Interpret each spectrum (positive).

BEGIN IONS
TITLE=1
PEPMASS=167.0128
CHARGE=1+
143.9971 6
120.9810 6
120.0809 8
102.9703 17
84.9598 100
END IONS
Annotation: Reads as inorganic or metal-containing ion. Estimated probability 0.80. Elutes at 0.1 min.

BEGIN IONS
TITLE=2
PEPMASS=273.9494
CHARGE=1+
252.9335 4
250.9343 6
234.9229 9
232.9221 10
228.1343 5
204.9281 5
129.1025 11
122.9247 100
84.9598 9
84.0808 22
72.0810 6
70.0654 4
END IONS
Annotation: Reads as inorganic or metal-containing ion. This scan alone may not settle the call. Estimated probability 0.78. Elutes at 0.2 min.

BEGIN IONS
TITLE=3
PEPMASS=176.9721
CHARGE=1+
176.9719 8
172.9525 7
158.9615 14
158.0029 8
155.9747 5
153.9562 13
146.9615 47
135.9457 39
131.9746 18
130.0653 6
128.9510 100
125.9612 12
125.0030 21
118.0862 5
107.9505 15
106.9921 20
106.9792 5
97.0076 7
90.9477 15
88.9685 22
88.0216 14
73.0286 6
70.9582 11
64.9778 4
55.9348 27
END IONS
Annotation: Reads as inorganic or metal-containing ion. Estimated probability 0.80. Elutes at 0.1 min.

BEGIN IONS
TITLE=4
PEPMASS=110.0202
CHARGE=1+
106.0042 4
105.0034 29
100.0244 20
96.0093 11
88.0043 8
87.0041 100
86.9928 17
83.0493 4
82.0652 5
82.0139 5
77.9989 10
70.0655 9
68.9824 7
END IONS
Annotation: Likely magnesium adduct ion: MgC2H4N3O+. Estimated probability 0.65. Elutes at 0.1 min.

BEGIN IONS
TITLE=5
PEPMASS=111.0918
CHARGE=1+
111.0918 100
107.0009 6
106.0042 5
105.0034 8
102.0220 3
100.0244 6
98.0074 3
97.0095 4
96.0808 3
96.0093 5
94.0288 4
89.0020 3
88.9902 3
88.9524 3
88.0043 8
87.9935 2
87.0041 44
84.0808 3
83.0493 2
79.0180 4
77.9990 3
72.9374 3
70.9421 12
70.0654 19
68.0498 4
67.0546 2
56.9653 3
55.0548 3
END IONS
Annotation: Composition C6H11N2+; not identified further. This scan alone may not settle the call. Elutes at 0.1 min.

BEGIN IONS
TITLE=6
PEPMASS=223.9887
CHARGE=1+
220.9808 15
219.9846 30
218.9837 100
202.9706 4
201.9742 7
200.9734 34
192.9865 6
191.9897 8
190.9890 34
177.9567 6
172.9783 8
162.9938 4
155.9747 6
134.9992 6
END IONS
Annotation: Reads as metal adduct ion. Estimated probability 0.58. Elutes at 0.2 min.

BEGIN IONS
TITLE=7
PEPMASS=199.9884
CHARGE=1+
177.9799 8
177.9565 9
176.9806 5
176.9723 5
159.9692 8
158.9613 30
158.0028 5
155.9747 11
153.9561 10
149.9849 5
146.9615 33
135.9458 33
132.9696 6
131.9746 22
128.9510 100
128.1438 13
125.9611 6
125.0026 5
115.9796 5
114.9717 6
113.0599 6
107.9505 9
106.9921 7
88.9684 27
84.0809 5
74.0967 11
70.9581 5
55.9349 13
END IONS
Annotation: Reads as inorganic or metal-containing ion. Estimated probability 0.80. Elutes at 0.1 min.

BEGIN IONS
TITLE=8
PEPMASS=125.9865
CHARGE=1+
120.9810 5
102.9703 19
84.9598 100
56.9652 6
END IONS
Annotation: Likely calcium adduct ion: CaC3H4NO2+. Estimated probability 0.65. Elutes at 0.1 min.

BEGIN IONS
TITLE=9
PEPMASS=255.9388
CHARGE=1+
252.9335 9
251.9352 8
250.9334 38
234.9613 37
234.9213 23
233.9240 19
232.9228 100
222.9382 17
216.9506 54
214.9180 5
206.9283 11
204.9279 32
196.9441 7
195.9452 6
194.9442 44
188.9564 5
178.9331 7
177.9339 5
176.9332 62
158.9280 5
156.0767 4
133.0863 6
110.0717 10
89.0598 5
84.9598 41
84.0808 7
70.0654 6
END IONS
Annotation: Reads as inorganic or metal-containing ion. Estimated probability 0.80. Elutes at 0.2 min.

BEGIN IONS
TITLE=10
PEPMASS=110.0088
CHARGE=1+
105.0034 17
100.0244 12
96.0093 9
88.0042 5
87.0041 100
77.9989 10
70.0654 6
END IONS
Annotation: Likely magnesium adduct ion: MgC3H4NO2+. Estimated probability 0.94. Elutes at 0.1 min.

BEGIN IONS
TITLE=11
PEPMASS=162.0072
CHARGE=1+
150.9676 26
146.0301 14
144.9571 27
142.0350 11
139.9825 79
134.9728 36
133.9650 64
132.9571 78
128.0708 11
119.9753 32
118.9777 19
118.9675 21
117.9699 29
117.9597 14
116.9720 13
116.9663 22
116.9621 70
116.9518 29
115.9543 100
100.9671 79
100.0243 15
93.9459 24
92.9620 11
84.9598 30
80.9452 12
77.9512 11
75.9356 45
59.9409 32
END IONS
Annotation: Reads as inorganic or metal-containing ion. Estimated probability 0.80. Elutes at 0.2 min.

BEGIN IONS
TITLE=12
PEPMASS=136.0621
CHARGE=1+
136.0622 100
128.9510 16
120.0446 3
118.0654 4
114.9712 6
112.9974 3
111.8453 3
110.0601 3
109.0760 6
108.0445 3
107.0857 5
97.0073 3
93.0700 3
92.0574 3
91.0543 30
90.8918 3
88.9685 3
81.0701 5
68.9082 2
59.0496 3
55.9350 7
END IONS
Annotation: Best ion formula, uncertain: C5H6N5+. Elutes at 0.1 min.

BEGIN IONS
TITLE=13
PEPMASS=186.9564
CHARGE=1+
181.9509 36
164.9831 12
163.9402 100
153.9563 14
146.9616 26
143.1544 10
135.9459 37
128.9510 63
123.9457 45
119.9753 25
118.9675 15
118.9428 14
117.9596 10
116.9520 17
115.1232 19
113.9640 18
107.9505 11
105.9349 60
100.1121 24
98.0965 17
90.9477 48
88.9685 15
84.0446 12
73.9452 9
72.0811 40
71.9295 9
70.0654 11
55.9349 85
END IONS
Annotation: Reads as inorganic or metal-containing ion. Estimated probability 0.80. Elutes at 0.1 min.

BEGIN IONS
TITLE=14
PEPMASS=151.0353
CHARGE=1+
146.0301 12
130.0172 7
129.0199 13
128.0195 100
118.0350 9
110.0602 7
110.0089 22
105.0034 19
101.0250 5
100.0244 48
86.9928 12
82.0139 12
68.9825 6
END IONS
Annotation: Likely magnesium adduct ion: MgC5H7N2O2+. Estimated probability 0.79. Elutes at 0.1 min.

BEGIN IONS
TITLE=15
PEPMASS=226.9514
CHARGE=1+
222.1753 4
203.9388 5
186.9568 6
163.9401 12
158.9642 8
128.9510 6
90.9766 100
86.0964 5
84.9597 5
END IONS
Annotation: Reads as inorganic or metal-containing ion. Estimated probability 0.80. Elutes at 0.2 min.
